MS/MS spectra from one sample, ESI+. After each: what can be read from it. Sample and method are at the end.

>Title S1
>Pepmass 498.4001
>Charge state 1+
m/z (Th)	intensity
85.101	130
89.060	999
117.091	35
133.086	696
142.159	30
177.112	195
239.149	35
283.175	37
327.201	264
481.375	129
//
Tentatively CCCCCCCCCCCOCCOCCOCCOCCOCCOCCOCCO or a related isomer (C25H52O8, [M+NH4]+). Class: Organooxygen compounds. RT = 10.6 min.
Structure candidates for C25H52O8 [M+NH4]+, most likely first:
  CCCCCCCCCCCOCCOCCOCCOCCOCCOCCOCCO, p=0.55
  something else, p=0.45
Peak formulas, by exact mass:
  481.375 = C25H53O8+ loss of NH3
  327.201 = C14H31O8+
  177.112 = C8H17O4+
  133.086 = C6H13O3+
  89.060 = C4H9O2+
  85.101 = C6H13+

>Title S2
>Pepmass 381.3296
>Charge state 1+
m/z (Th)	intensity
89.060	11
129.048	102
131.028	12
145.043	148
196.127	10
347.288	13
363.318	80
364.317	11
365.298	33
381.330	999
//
Losses from the precursor: H2O to 363.318. Fragments with one fitting formula: 89.060 C4H9O2+. RT = 10.7 min

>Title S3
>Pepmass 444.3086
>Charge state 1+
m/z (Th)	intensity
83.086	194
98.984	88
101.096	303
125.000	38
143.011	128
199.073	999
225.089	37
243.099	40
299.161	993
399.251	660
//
Ion C20H47NO7P+, likely [M+NH4]+ of C20H43O7P; structure open. RT = 10.4 min.
Structure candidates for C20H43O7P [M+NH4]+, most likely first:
  CCCCCCOCCOP(=O)(OCCOCCCC)OCCOCCCC (in silico), p=0.10
  something else, p=0.90
Peak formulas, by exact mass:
  399.251 = C18H40O7P+ loss of C2H7N
  299.161 = C12H28O6P+
  243.099 = C8H20O6P+
  199.073 = C6H16O5P+
  143.011 = C2H8O5P+
  101.096 = C6H13O+
  98.984 = H4O4P+
  83.086 = C6H11+

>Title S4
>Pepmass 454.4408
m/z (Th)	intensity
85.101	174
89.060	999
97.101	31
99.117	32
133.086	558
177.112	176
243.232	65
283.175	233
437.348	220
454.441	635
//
Fragments with one fitting formula: 89.060 C4H9O2+, 85.101 C6H13+. Commonly read as 89.060 (polyethylene glycol unit), though other structures fit. RT = 10.6 min

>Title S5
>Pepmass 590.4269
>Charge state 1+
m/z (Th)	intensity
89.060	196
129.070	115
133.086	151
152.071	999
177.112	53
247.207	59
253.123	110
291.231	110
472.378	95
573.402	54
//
Ion formula probably C31H60NO9+. RT = 10.7 min.
Peak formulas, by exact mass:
  573.402 = C31H57O9+ loss of NH3
  472.378 = C30H50NO3+
  291.231 = C19H31O2+
  253.123 = C17H17O2+
  247.207 = C17H27O+
  152.071 = C8H10NO2+
  129.070 = C10H9+

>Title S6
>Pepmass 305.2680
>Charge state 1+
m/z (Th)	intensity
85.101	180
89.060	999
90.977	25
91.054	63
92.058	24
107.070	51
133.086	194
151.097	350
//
Tentatively 2-[2-(2-undecoxyethoxy)ethoxy]ethanol, CCCCCCCCCCCOCCOCCOCCO or a related isomer (C17H36O4, [M+H]+). Class: Organooxygen compounds. RT = 10.6 min.
Structure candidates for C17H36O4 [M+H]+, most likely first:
  2-[2-(2-undecoxyethoxy)ethoxy]ethanol, CCCCCCCCCCCOCCOCCOCCO, p=0.62
  2-[2-[2-(8-methyldecoxy)ethoxy]ethoxy]ethanol, CCC(C)CCCCCCCOCCOCCOCCO, p=0.04
  2-[2-[2-(2-methyldecoxy)ethoxy]ethoxy]ethanol, CCCCCCCCC(C)COCCOCCOCCO, p=0.03
  something else, p=0.31
Peak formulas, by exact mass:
  151.097 = C6H15O4+
  107.070 = C4H11O3+
  91.054 = C7H7+
  85.101 = C6H13+

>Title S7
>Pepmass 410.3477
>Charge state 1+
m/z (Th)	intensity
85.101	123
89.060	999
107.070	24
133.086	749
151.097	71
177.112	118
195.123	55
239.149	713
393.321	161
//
Tentatively 2-[2-[2-[2-(2-undecoxyethoxy)ethoxy]ethoxy]ethoxy]ethanol, CCCCCCCCCCCOCCOCCOCCOCCOCCO or a related isomer (C21H44O6, [M+NH4]+). Class: Organooxygen compounds. RT = 10.6 min.
Structure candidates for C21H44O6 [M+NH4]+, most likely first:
  2-[2-[2-[2-(2-undecoxyethoxy)ethoxy]ethoxy]ethoxy]ethanol, CCCCCCCCCCCOCCOCCOCCOCCOCCO, p=0.66
  CC(C)CCCCCCCCOCCOCCOCCOCCOCCO, p=0.05
  something else, p=0.29
Peak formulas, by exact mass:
  393.321 = C21H45O6+ loss of NH3
  239.149 = C10H23O6+
  195.123 = C8H19O5+
  151.097 = C6H15O4+
  85.101 = C6H13+

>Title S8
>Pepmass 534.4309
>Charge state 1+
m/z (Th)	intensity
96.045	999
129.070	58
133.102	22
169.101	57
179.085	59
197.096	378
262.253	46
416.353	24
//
Formula candidates: C36H56NO2+ 0.88. Assuming C36H56NO2+: peaks explained: 262.253 C18H32N+, 197.096 C14H13O+, 179.085 C14H11+, 169.101 C13H13+, 129.070 C10H9+, 96.045 C5H6NO+. RT = 10.8 min

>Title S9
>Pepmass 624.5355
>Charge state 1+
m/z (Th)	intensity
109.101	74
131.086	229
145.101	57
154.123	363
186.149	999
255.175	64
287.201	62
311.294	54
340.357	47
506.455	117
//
Formula candidates: C41H70NO3+ 0.60. Assuming C41H70NO3+: fragments: 506.455 C32H60NO3+, 340.357 C22H46NO+, 311.294 C20H39O2+, 287.201 C19H27O2+, 255.175 C18H23O+, 186.149 C10H20NO2+, 154.123 C9H16NO+, 145.101 C11H13+, 131.086 C10H11+, 109.101 C8H13+. RT = 10.8 min

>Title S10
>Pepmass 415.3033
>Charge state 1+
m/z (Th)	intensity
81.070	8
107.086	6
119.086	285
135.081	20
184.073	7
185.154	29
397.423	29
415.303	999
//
Ion C21H44NaO6+, likely [M+Na]+ of C21H44O6; structure open. Class: Organooxygen compounds. Another ion of the same compound would help confirm this. RT = 10.6 min.
Peak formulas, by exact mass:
  415.303 = precursor
  185.154 = C11H21O2+
  135.081 = C9H11O+
  119.086 = C9H11+

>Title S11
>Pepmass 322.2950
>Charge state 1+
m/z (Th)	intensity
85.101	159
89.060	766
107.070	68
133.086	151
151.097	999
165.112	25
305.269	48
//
Tentatively 2-[2-(2-undecoxyethoxy)ethoxy]ethanol, CCCCCCCCCCCOCCOCCOCCO or a related isomer (C17H36O4, [M+NH4]+). Class: Organooxygen compounds. RT = 10.6 min.
Structure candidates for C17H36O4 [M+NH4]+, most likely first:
  2-[2-(2-undecoxyethoxy)ethoxy]ethanol, CCCCCCCCCCCOCCOCCOCCO, p=0.69
  2-[2-[2-(9-methyldecoxy)ethoxy]ethoxy]ethanol, CC(C)CCCCCCCCOCCOCCOCCO, p=0.07
  something else, p=0.24
Peak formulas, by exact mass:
  305.269 = C17H37O4+ loss of NH3
  151.097 = C6H15O4+
  107.070 = C4H11O3+
  85.101 = C6H13+

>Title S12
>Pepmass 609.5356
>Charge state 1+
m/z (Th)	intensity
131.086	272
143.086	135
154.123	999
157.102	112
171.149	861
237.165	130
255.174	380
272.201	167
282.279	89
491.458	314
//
Fragments with one fitting formula: 157.102 C12H13+, 143.086 C11H11+, 131.086 C10H11+. Formula candidates: C40H69N2O2+ 0.34. RT = 10.7 min

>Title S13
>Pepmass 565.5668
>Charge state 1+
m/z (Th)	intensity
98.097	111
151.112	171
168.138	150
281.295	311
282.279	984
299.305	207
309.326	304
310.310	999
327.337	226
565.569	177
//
Likely N-[2-(hexadecanoylamino)ethyl]octadecanamide, CCCCCCCCCCCCCCCCCC(=O)NCCNC(=O)CCCCCCCCCCCCCCC or a close isomer (C36H72N2O2, [M+H]+). RT = 10.6 min.
Structure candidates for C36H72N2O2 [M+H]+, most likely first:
  N-[2-(hexadecanoylamino)ethyl]octadecanamide, CCCCCCCCCCCCCCCCCC(=O)NCCNC(=O)CCCCCCCCCCCCCCC, p=0.71
  something else, p=0.29
Peak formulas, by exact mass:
  565.569 = precursor
  327.337 = C20H43N2O+
  310.310 = C20H40NO+
  309.326 = C20H41N2+
  299.305 = C18H39N2O+
  282.279 = C18H36NO+
  281.295 = C18H37N2+
  168.138 = C10H18NO+
  151.112 = C10H15O+
  98.097 = C6H12N+

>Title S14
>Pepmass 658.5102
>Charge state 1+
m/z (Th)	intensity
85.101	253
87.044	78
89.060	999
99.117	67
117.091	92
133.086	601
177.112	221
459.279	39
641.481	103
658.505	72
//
Tentatively C13-Alcohol-10-ethoxylate, CCCCCCCCCCCCCOCCOCCOCCOCCOCCOCCOCCOCCOCCOCCO or a related isomer (C33H68O11, [M+NH4]+). Class: Organooxygen compounds. RT = 10.8 min.
Structure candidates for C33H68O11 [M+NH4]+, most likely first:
  C13-Alcohol-10-ethoxylate, CCCCCCCCCCCCCOCCOCCOCCOCCOCCOCCOCCOCCOCCOCCO, p=0.41
  CC(C)CCCCCCCCCCOCCOCCOCCOCCOCCOCCOCCOCCOCCOCCO, p=0.05
  something else, p=0.54
Peak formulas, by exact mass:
  658.505 = precursor
  641.481 = C33H69O11+ loss of NH3
  177.112 = C8H17O4+
  133.086 = C6H13O3+
  117.091 = C6H13O2+
  99.117 = C7H15+
  89.060 = C4H9O2+
  87.044 = C4H7O2+
  85.101 = C6H13+

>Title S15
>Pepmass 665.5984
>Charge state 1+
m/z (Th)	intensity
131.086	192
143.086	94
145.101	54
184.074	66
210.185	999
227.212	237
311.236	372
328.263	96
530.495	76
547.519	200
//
Fragments with one fitting formula: 145.101 C11H13+, 143.086 C11H11+, 131.086 C10H11+. Formula candidates: C44H77N2O2+ 0.29. RT = 10.7 min

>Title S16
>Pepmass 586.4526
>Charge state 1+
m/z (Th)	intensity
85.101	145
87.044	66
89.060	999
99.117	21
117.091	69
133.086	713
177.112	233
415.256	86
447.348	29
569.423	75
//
Likely CCCCCCCCCCCOCCOCCOCCOCCOCCOCCOCCOCCOCCO or a close isomer (C29H60O10, [M+NH4]+). Class: Organooxygen compounds. RT = 10.5 min.
Structure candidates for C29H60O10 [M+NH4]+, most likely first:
  CCCCCCCCCCCOCCOCCOCCOCCOCCOCCOCCOCCOCCO, p=0.70
  something else, p=0.30
Peak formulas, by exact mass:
  569.423 = C29H61O10+ loss of NH3
  415.256 = C18H39O10+
  177.112 = C8H17O4+
  133.086 = C6H13O3+
  117.091 = C6H13O2+
  89.060 = C4H9O2+
  87.044 = C4H7O2+
  85.101 = C6H13+

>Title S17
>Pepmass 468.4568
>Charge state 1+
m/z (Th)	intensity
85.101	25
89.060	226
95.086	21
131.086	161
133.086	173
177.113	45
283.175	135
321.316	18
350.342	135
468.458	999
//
Fragments with one fitting formula: 131.086 C10H11+, 95.086 C7H11+, 89.060 C4H9O2+, 85.101 C6H13+. Commonly read as 89.060 (polyethylene glycol unit), though other structures fit. RT = 10.8 min

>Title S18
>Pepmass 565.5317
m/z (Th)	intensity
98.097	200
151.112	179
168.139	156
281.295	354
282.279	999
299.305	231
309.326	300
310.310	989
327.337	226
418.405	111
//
Formula candidates: C35H69N2O3+ 0.53. If right, neutral C35H68N2O3, [M+H]+. Assuming C35H69N2O3+: peaks explained: 418.405 C28H52NO+, 327.337 C20H43N2O+, 310.310 C20H40NO+, 309.326 C20H41N2+, 299.305 C18H39N2O+, 282.279 C18H36NO+, 281.295 C18H37N2+, 168.139 C10H18NO+, 151.112 C10H15O+, 98.097 C6H12N+. RT = 10.7 min

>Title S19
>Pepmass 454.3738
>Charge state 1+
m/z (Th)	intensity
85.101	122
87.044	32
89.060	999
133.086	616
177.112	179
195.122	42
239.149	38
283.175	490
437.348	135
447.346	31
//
Tentatively CCCCCCCCCCCOCCOCCOCCOCCOCCOCCO or a related isomer (C23H48O7, [M+NH4]+). Class: Organooxygen compounds. RT = 10.6 min.
Structure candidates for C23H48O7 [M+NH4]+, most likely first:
  CCCCCCCCCCCOCCOCCOCCOCCOCCOCCO, p=0.66
  something else, p=0.34
Peak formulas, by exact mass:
  437.348 = C23H49O7+ loss of NH3
  283.175 = C12H27O7+
  195.122 = C8H19O5+
  177.112 = C8H17O4+
  133.086 = C6H13O3+
  89.060 = C4H9O2+
  85.101 = C6H13+

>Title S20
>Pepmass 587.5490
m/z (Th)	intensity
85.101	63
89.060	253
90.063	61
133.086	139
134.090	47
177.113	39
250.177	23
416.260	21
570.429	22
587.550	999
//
Tentatively N-[2-(hexadecanoylamino)ethyl]octadecanamide, CCCCCCCCCCCCCCCCCC(=O)NCCNC(=O)CCCCCCCCCCCCCCC or a related isomer (C36H72N2O2, [M+Na]+). Another ion of the same compound would help confirm this. RT = 10.6 min.
Peak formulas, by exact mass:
  587.550 = precursor
  250.177 = C13H25NNaO2+
  85.101 = C6H13+

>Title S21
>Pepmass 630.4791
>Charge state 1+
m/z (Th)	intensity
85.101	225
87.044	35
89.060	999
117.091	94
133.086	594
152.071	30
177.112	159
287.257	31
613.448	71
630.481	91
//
Tentatively CCCCCCCCCCCOCCOCCOCCOCCOCCOCCOCCOCCOCCOCCO or a related isomer (C31H64O11, [M+NH4]+). Class: Organooxygen compounds. RT = 10.5 min.
Structure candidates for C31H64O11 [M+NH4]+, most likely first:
  CCCCCCCCCCCOCCOCCOCCOCCOCCOCCOCCOCCOCCOCCO, p=0.58
  something else, p=0.42
Peak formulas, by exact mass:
  630.481 = precursor
  177.112 = C8H17O4+
  133.086 = C6H13O3+
  117.091 = C6H13O2+
  89.060 = C4H9O2+
  85.101 = C6H13+

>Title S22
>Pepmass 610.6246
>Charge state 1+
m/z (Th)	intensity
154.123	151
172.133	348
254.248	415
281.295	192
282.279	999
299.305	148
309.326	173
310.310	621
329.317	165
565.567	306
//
Losses from the precursor: C2H7N to 565.567. Formula candidates: C38H80N3O2+ 0.24. RT = 10.7 min

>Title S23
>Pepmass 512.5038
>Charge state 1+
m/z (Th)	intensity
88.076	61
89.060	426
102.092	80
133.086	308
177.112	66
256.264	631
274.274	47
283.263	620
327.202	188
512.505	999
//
Ion formula probably C32H66NO3+. RT = 10.8 min.
Peak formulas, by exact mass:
  512.505 = precursor
  283.263 = C18H35O2+
  274.274 = C16H36NO2+
  256.264 = C16H34NO+
  102.092 = C5H12NO+
  88.076 = C4H10NO+

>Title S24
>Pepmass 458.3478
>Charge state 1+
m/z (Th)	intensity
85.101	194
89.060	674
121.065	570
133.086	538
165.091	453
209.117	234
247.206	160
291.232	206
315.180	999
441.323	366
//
Tentatively CCCCCCCCCc1ccc(OCCOCCOCCOCCOCCO)cc1 or a related isomer (C25H44O6, [M+NH4]+). Class: Benzene and substituted derivatives. RT = 10.7 min.
Structure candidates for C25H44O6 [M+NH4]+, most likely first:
  CCCCCCC(C)(C)c1ccc(OCCOCCOCCOCCOCCO)cc1, p=0.28
  CCCCCCCCCc1ccc(OCCOCCOCCOCCOCCO)cc1, p=0.14
  something else, p=0.58
Peak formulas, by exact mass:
  441.323 = C25H45O6+ loss of NH3
  315.180 = C16H27O6+
  247.206 = C17H27O+
  209.117 = C12H17O3+
  165.091 = C10H13O2+
  121.065 = C8H9O+
  85.101 = C6H13+

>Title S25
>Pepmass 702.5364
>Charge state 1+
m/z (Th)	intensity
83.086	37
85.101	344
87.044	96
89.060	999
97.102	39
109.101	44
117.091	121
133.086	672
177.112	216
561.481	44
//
Ion C35H76NO12+, likely [M+NH4]+ of C35H72O12; structure open. RT = 10.8 min.
Structure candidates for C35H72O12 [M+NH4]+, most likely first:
  CCCCCCCCCCCCCOCCOCCOCCOCCOCCOCCOCCOCCOCCOCCOCCO, p=0.47
  CC(C)CCCCCCCCCCOCCOCCOCCOCCOCCOCCOCCOCCOCCOCCOCCO, p=0.04
  something else, p=0.49
Peak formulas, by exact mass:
  177.112 = C8H17O4+
  133.086 = C6H13O3+
  117.091 = C6H13O2+
  109.101 = C8H13+
  89.060 = C4H9O2+
  87.044 = C4H7O2+
  85.101 = C6H13+

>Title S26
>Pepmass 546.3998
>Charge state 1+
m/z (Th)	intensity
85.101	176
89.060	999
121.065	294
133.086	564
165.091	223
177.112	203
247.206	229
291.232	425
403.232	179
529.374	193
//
Tentatively CCCCCCCCCc1ccc(OCCOCCOCCOCCOCCOCCOCCO)cc1 or a related isomer (C29H52O8, [M+NH4]+). Class: Benzene and substituted derivatives. RT = 10.7 min.
Structure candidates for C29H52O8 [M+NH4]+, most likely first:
  CCCCCCCCCc1ccc(OCCOCCOCCOCCOCCOCCOCCO)cc1, p=0.22
  CCCCCCC(C)(C)c1ccc(OCCOCCOCCOCCOCCOCCOCCO)cc1, p=0.18
  something else, p=0.60
Peak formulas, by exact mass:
  529.374 = C29H53O8+ loss of NH3
  403.232 = C20H35O8+
  291.232 = C19H31O2+
  247.206 = C17H27O+
  165.091 = C10H13O2+
  121.065 = C8H9O+
  85.101 = C6H13+

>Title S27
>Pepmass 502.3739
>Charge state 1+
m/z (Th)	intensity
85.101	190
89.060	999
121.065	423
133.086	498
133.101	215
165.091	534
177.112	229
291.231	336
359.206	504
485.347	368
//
Tentatively CCCCCCCCCc1ccc(OCCOCCOCCOCCOCCOCCO)cc1 or a related isomer (C27H48O7, [M+NH4]+). Class: Benzene and substituted derivatives. RT = 10.7 min.
Structure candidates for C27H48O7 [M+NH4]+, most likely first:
  CCCCCCC(C)(C)c1ccc(OCCOCCOCCOCCOCCOCCO)cc1, p=0.21
  CCCCCCCCCc1ccc(OCCOCCOCCOCCOCCOCCO)cc1, p=0.14
  something else, p=0.65
Peak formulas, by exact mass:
  485.347 = C27H49O7+ loss of NH3
  359.206 = C18H31O7+
  165.091 = C10H13O2+
  133.101 = C10H13+
  121.065 = C8H9O+
  85.101 = C6H13+

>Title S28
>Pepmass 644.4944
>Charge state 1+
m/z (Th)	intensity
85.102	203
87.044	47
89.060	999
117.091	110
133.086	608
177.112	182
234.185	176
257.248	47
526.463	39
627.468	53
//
Tentatively CCCCCCCCCCCCOCCOCCOCCOCCOCCOCCOCCOCCOCCOCCO or a related isomer (C32H66O11, [M+NH4]+). Class: Organooxygen compounds. RT = 10.8 min.
Structure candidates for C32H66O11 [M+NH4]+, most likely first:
  CCCCCCCCCCCCOCCOCCOCCOCCOCCOCCOCCOCCOCCOCCO, p=0.66
  CC(C)CC(C)CC(CC(C)C)OCCOCCOCCOCCOCCOCCOCCOCCOCCOCCO, p=0.03
  something else, p=0.31
Peak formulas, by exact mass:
  627.468 = C32H67O11+ loss of NH3
  257.248 = C16H33O2+
  234.185 = C15H24NO+
  177.112 = C8H17O4+
  133.086 = C6H13O3+
  117.091 = C6H13O2+
  89.060 = C4H9O2+
  87.044 = C4H7O2+
  85.102 = C6H13+

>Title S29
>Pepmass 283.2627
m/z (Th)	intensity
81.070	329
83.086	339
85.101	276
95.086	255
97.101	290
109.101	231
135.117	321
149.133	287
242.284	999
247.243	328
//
The ion is C18H35O2+. RT = 10.6 min.
Peak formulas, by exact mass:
  247.243 = C18H31+ loss of 2 H2O
  149.133 = C11H17+
  135.117 = C10H15+
  109.101 = C8H13+
  97.101 = C7H13+
  95.086 = C7H11+
  85.101 = C6H13+
  83.086 = C6H11+
  81.070 = C6H9+

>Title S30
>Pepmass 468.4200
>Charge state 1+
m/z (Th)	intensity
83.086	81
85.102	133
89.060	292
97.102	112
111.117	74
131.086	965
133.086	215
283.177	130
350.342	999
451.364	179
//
Ion formula probably C32H54NO+. RT = 10.6 min.
Peak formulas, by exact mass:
  350.342 = C23H44NO+
  131.086 = C10H11+
  111.117 = C8H15+
  97.102 = C7H13+
  85.102 = C6H13+
  83.086 = C6H11+

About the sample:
Mass spectrometer: Q-Exactive
Study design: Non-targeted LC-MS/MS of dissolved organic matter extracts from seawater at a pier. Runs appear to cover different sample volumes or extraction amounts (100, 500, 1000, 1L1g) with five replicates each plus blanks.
Run details: run type: blank; method: Q-Exactive LC-MS/MS
Dataset: DOM Scripps Pier - 02162016
